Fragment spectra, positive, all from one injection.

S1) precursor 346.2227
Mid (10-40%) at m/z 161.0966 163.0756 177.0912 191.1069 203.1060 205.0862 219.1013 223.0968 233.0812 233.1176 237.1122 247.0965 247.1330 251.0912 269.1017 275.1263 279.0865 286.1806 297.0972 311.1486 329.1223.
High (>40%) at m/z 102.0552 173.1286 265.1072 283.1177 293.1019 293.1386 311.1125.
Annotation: Probably not a sample metabolite as such: calcium adduct ion, CaC12H35N4O3Na+. Retention 4.3 min.

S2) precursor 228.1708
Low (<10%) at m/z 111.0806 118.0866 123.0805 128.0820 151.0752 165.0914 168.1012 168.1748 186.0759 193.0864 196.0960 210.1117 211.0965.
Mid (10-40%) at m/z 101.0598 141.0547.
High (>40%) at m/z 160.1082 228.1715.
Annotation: Ion C11H22N3O2+, likely [M+H]+ of C11H21N3O2; structure open. Class: Fatty Acyls. Retention 4.4 min.
Assigned peaks: m/z 101.0598 C5H9O2+; m/z 118.0866 C5H12NO2+; m/z 160.1082 C6H14N3O2+ loss of C5H8; m/z 168.1012 C9H14NO2+ loss of C2H8N2; m/z 228.1715 precursor
Possible structures for C11H21N3O2 [M+H]+ (probability): COC(=O)CCCN(CC=C(C)C)C(=N)N (in silico) 14%; not listed 86%

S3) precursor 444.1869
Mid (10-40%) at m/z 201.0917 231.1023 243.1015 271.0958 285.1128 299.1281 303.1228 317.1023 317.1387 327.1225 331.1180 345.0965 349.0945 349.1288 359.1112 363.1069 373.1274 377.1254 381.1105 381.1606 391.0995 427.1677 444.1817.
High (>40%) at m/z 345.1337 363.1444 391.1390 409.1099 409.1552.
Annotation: Ion C20H30NO10+, likely [M+NH4]+ of C20H26O10; structure open. Retention 4.1 min.
Assigned peaks: m/z 201.0917 C13H13O2+; m/z 231.1023 C14H15O3+; m/z 243.1015 C15H15O3+; m/z 285.1128 C17H17O4+; m/z 299.1281 C18H19O4+; m/z 303.1228 C17H19O5+; m/z 317.1023 C17H17O6+; m/z 317.1387 C18H21O5+; m/z 327.1225 C19H19O5+; m/z 331.1180 C18H19O6+; m/z 345.0965 C18H17O7+ loss of C2H13NO3; m/z 345.1337 C19H21O6+ loss of CH9NO4; m/z 349.1288 C18H21O7+ loss of C2H9NO3; m/z 363.1069 C18H19O8+ loss of C2H11NO2; m/z 363.1444 C19H23O7+ loss of CH7NO3; m/z 373.1274 C20H21O7+ loss of H9NO3; m/z 391.1390 C20H23O8+ loss of 2 H2O + NH3; m/z 444.1817 precursor

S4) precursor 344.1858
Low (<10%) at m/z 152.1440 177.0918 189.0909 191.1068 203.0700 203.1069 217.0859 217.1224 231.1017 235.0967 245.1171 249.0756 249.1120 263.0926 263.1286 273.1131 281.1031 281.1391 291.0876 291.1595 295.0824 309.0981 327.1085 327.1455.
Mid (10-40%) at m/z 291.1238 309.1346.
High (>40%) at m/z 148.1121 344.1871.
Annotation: Tentative composition C20H26NO4+. Retention 4.0 min.

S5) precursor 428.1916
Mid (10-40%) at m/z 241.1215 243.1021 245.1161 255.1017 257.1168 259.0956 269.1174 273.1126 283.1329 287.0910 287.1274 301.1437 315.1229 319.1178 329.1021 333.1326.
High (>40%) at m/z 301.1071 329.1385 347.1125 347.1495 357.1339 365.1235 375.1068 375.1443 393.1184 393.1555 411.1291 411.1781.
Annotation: Ion C20H30NO9+, likely [M+NH4]+ of C20H26O9; structure open. Retention 3.9 min.
Assigned peaks: m/z 269.1174 C17H17O3+; m/z 283.1329 C18H19O3+; m/z 287.1274 C17H19O4+; m/z 301.1071 C17H17O5+; m/z 301.1437 C18H21O4+; m/z 315.1229 C18H19O5+; m/z 319.1178 C17H19O6+; m/z 329.1021 C18H17O6+ loss of C2H13NO3; m/z 329.1385 C19H21O5+ loss of CH9NO4; m/z 333.1326 C18H21O6+ loss of C2H9NO3; m/z 347.1125 C18H19O7+ loss of C2H11NO2; m/z 347.1495 C19H23O6+ loss of CH7NO3; m/z 357.1339 C20H21O6+ loss of H9NO3; m/z 365.1235 C18H21O8+ loss of C2H9NO; m/z 375.1443 C20H23O7+ loss of 2 H2O + NH3; m/z 393.1555 C20H25O8+ loss of H2O + NH3

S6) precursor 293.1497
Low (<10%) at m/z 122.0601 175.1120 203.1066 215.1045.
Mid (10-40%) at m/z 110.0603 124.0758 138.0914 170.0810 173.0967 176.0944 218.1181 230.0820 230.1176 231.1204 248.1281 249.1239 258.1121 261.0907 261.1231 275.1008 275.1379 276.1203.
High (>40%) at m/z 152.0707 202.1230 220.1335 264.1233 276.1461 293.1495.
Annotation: Tentative composition C15H21N2O4+. This spectrum alone may not be enough to confirm it. Retention 4.2 min.
Assigned peaks: m/z 110.0603 C6H8NO+; m/z 122.0601 C7H8NO+; m/z 124.0758 C7H10NO+; m/z 138.0914 C8H12NO+; m/z 152.0707 C8H10NO2+; m/z 170.0810 C8H12NO3+; m/z 173.0967 C12H13O+; m/z 175.1120 C12H15O+; m/z 176.0944 C10H12N2O+•; m/z 202.1230 C13H16NO+ loss of C2H5NO3; m/z 203.1066 C13H15O2+ loss of C2H6N2O2; m/z 218.1181 C13H16NO2+ loss of C2H5NO2; m/z 220.1335 C13H18NO2+ loss of C2H3NO2; m/z 230.0820 C13H12NO3+ loss of C2H9NO; m/z 230.1176 C14H16NO2+ loss of CH5NO2; m/z 248.1281 C14H18NO3+ loss of CH3NO; m/z 249.1239 C13H17N2O3+ loss of C2H4O; m/z 258.1121 C15H16NO3+ loss of H2O + NH3; m/z 261.1231 C14H17N2O3+ loss of CH4O; m/z 264.1233 C14H18NO4+ loss of CH3N; m/z 276.1461 C15H20N2O3+•; m/z 293.1495 precursor

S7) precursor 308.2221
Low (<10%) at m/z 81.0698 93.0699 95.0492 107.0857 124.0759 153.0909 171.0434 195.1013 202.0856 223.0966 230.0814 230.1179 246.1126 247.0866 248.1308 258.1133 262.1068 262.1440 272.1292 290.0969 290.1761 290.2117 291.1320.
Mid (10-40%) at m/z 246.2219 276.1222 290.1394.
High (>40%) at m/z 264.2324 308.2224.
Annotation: Tentative composition C18H30NO3+. Retention 4.0 min.
Assigned peaks: m/z 246.2219 C17H28N+ loss of CH2O3; m/z 264.2324 C17H30NO+ loss of CO2; m/z 308.2224 precursor

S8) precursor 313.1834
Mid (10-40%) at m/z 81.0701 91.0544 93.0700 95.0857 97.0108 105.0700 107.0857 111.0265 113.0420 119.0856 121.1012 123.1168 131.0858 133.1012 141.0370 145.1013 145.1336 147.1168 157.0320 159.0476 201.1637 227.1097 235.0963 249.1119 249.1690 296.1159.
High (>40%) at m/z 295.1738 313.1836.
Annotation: Tentative composition C17H29O3S+. A better scan would help confirm this. Retention 4.2 min.
Assigned peaks: m/z 81.0701 C6H9+; m/z 91.0544 C7H7+; m/z 93.0700 C7H9+; m/z 95.0857 C7H11+; m/z 97.0108 C5H5S+; m/z 105.0700 C8H9+; m/z 107.0857 C8H11+; m/z 111.0265 C6H7S+; m/z 113.0420 C6H9S+; m/z 119.0856 C9H11+; m/z 121.1012 C9H13+; m/z 123.1168 C9H15+; m/z 131.0858 C10H11+; m/z 133.1012 C10H13+; m/z 141.0370 C7H9OS+; m/z 145.1013 C11H13+; m/z 147.1168 C11H15+; m/z 157.0320 C7H9O2S+; m/z 159.0476 C7H11O2S+; m/z 201.1637 C15H21+; m/z 227.1097 C12H19O2S+ loss of C5H10O; m/z 295.1738 C17H27O2S+ loss of H2O; m/z 313.1836 precursor

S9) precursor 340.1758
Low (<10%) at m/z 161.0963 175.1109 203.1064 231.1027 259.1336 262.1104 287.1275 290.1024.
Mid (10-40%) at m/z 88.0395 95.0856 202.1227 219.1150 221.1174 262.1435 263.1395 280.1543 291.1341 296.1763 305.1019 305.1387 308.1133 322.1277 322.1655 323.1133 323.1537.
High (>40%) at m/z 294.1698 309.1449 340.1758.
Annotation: Tentative composition C17H26NO6+. Retention 4.4 min.
Assigned peaks: m/z 88.0395 C3H6NO2+; m/z 95.0856 C7H11+; m/z 161.0963 C11H13O+; m/z 175.1109 C12H15O+; m/z 202.1227 C13H16NO+; m/z 203.1064 C13H15O2+; m/z 221.1174 C13H17O3+; m/z 231.1027 C14H15O3+; m/z 259.1336 C16H19O3+ loss of CH7NO3; m/z 262.1435 C15H20NO3+ loss of C2H6O3; m/z 280.1543 C15H22NO4+ loss of C2H4O2; m/z 287.1275 C17H19O4+ loss of 2 H2O + NH3; m/z 294.1698 C16H24NO4+ loss of CH2O2; m/z 305.1387 C17H21O5+ loss of H2O + NH3; m/z 322.1655 C17H24NO5+ loss of H2O; m/z 340.1758 precursor

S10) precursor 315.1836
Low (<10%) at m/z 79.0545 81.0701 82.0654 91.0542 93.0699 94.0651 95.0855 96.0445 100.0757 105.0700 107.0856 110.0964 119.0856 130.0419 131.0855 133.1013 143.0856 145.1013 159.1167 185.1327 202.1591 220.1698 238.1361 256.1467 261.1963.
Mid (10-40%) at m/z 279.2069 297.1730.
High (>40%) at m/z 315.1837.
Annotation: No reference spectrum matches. Formula candidates: C16H28ClN2O2+, score 0.20. Mass differences fit H2O to 297.1730, HCl to 279.2069. Small ions: 159.1167 C12H15+, 145.1013 C11H13+, 143.0856 C11H11+, 133.1013 C10H13+, 131.0855 C10H11+, 119.0856 C9H11+, 110.0964 C7H12N+, 107.0856 C8H11+, 105.0700 C8H9+, 100.0757 C5H10NO+, 96.0445 C5H6NO+, 95.0855 C7H11+, 94.0651 C6H8N+, 93.0699 C7H9+, 91.0542 C7H7+, 82.0654 C5H8N+, 81.0701 C6H9+, 79.0545 C6H7+. Retention 4.0 min.

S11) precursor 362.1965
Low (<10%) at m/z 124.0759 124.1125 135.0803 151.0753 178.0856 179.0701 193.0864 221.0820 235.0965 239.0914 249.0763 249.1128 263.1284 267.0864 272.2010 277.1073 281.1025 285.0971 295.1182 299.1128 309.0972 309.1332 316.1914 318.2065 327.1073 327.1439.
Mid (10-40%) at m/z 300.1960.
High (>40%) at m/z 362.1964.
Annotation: Ion C20H28NO5+, likely [M+H]+ of C20H27NO5; structure open. Retention 4.3 min.
Assigned peaks: m/z 124.0759 C7H10NO+; m/z 124.1125 C8H14N+; m/z 135.0803 C9H11O+; m/z 151.0753 C9H11O2+; m/z 178.0856 C10H12NO2+; m/z 179.0701 C10H11O3+; m/z 193.0864 C11H13O3+; m/z 221.0820 C12H13O4+; m/z 235.0965 C13H15O4+; m/z 239.0914 C12H15O5+; m/z 249.0763 C13H13O5+; m/z 249.1128 C14H17O4+; m/z 263.1284 C15H19O4+ loss of C5H9NO; m/z 272.2010 C18H26NO+ loss of C2H2O4; m/z 277.1073 C15H17O5+ loss of C5H11N; m/z 300.1960 C19H26NO2+ loss of CH2O3; m/z 316.1914 C19H26NO3+ loss of CH2O2; m/z 318.2065 C19H28NO3+ loss of CO2; m/z 362.1964 precursor

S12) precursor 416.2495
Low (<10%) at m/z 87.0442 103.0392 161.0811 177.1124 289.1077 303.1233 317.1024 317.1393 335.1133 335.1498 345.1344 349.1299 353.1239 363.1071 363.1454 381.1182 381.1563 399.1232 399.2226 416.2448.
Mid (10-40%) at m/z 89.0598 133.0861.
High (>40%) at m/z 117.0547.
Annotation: [M+NH4]+ of C17H34O10; a weak lead is COC(=O)COCCOCCOCCOCCOCCOCCOCCO or something close to it. Class: Carboxylic acids and derivatives. Retention 4.2 min.
Assigned peaks: m/z 89.0598 C4H9O2+; m/z 117.0547 C5H9O3+; m/z 133.0861 C6H13O3+; m/z 161.0811 C7H13O4+; m/z 177.1124 C8H17O4+; m/z 399.2226 C17H35O10+ loss of NH3; m/z 416.2448 precursor
Possible structures for C17H34O10 [M+NH4]+ (probability): COC(=O)COCCOCCOCCOCCOCCOCCOCCO 38%; not listed 62%

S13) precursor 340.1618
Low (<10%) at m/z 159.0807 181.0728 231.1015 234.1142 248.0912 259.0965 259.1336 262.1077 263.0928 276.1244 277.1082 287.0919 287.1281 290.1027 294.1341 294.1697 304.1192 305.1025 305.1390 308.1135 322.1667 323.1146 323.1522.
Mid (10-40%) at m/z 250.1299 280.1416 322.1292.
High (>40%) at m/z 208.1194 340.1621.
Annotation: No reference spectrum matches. No confident formula. Mass differences fit C2H4O2 to 280.1416, C5H8O4 to 208.1194. Retention 4.0 min.

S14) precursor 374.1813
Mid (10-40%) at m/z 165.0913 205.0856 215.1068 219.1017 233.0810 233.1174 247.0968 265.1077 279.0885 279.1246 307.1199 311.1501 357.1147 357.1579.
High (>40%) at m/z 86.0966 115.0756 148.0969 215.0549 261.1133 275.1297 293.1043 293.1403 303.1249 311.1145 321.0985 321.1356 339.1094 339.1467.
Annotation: Tentative composition C17H28NO8+. Another ion of the same compound would help confirm this. Retention 4.4 min.

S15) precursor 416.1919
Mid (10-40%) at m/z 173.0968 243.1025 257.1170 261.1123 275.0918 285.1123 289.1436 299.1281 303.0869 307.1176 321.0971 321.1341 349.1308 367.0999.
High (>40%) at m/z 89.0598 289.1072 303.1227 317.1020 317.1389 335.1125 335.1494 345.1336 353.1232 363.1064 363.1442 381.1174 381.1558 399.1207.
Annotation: Ion C19H30NO9+, likely [M+NH4]+ of C19H26O9; structure open. Retention 4.2 min.
Assigned peaks: m/z 89.0598 C4H9O2+; m/z 173.0968 C12H13O+; m/z 257.1170 C16H17O3+; m/z 285.1123 C17H17O4+; m/z 289.1072 C16H17O5+; m/z 289.1436 C17H21O4+; m/z 299.1281 C18H19O4+; m/z 303.0869 C16H15O6+; m/z 303.1227 C17H19O5+; m/z 307.1176 C16H19O6+; m/z 317.1020 C17H17O6+ loss of C2H13NO3; m/z 317.1389 C18H21O5+ loss of CH9NO4; m/z 321.0971 C16H17O7+ loss of C3H13NO2; m/z 321.1341 C17H21O6+ loss of C2H9NO3; m/z 335.1125 C17H19O7+ loss of C2H11NO2; m/z 335.1494 C18H23O6+ loss of CH7NO3; m/z 345.1336 C19H21O6+ loss of H9NO3; m/z 353.1232 C17H21O8+ loss of C2H9NO; m/z 363.1442 C19H23O7+ loss of 2 H2O + NH3; m/z 381.1558 C19H25O8+ loss of H2O + NH3

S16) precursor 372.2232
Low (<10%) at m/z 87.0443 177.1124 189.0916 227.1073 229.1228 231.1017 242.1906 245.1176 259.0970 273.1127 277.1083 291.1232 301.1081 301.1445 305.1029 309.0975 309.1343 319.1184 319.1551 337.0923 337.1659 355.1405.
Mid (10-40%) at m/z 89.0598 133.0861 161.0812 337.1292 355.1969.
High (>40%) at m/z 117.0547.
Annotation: [M+NH4]+ of C15H30O9; a weak lead is COC(=O)COCCOCCOCCOCCOCCOCCO or something close to it. Class: Carboxylic acids and derivatives. Retention 4.0 min.
Assigned peaks: m/z 89.0598 C4H9O2+; m/z 117.0547 C5H9O3+; m/z 133.0861 C6H13O3+; m/z 161.0812 C7H13O4+; m/z 177.1124 C8H17O4+; m/z 355.1969 C15H31O9+ loss of NH3
Possible structures for C15H30O9 [M+NH4]+ (probability): COC(=O)COCCOCCOCCOCCOCCOCCO 17%; O=C(O)CCOCCOCCOCCOCCOCCOCCO 4%; not listed 79%

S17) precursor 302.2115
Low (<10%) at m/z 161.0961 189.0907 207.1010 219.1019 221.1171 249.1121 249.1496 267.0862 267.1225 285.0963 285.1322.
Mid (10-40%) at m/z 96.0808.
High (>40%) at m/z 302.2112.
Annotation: Tentative composition C19H28NO2+. Retention 4.2 min.
Assigned peaks: m/z 96.0808 C6H10N+; m/z 302.2112 precursor

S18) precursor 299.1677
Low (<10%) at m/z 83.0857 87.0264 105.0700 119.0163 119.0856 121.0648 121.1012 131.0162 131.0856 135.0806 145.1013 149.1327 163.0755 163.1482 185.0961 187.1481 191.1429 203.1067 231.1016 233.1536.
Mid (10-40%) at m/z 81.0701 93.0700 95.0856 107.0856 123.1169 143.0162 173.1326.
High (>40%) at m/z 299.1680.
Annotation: Tentative composition C16H27O3S+. Retention 4.2 min.
Assigned peaks: m/z 81.0701 C6H9+; m/z 83.0857 C6H11+; m/z 87.0264 C4H7S+; m/z 93.0700 C7H9+; m/z 95.0856 C7H11+; m/z 105.0700 C8H9+; m/z 107.0856 C8H11+; m/z 119.0163 C4H7O2S+; m/z 119.0856 C9H11+; m/z 121.0648 C8H9O+; m/z 121.1012 C9H13+; m/z 123.1169 C9H15+; m/z 131.0162 C5H7O2S+; m/z 131.0856 C10H11+; m/z 135.0806 C9H11O+; m/z 143.0162 C6H7O2S+; m/z 145.1013 C11H13+; m/z 149.1327 C11H17+; m/z 163.0755 C10H11O2+; m/z 163.1482 C12H19+; m/z 173.1326 C13H17+; m/z 185.0961 C13H13O+; m/z 187.1481 C14H19+; m/z 191.1429 C13H19O+; m/z 203.1067 C13H15O2+ loss of C3H12OS; m/z 233.1536 C15H21O2+ loss of CH6OS; m/z 299.1680 precursor

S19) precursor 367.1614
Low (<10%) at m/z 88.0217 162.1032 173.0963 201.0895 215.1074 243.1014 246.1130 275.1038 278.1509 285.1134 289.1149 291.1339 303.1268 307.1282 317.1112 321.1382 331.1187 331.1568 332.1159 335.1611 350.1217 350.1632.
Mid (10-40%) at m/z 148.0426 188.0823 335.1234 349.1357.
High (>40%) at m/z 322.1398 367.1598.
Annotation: Tentative composition C16H23N4O6+. A better scan would help confirm this. Retention 4.2 min.
Assigned peaks: m/z 162.1032 C9H12N3+; m/z 173.0963 C12H13O+; m/z 188.0823 C10H10N3O+; m/z 215.1074 C14H15O2+; m/z 246.1130 C14H16NO3+; m/z 275.1038 C14H15N2O4+ loss of C2H8N2O2; m/z 278.1509 C14H20N3O3+ loss of C2H3NO3; m/z 289.1149 C10H17N4O6+ loss of C6H6; m/z 291.1339 C15H19N2O4+ loss of CH4N2O2; m/z 307.1282 C15H19N2O5+ loss of CH4N2O; m/z 322.1398 C15H20N3O5+ loss of CH3NO; m/z 367.1598 precursor

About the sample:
Source given for the study: Ocean Environmental Samples
Acquired on: Q Exactive
This injection: method: Q Exactive LC-MS
Project: 220420 PlumesBlooms EnvMetabOrbi
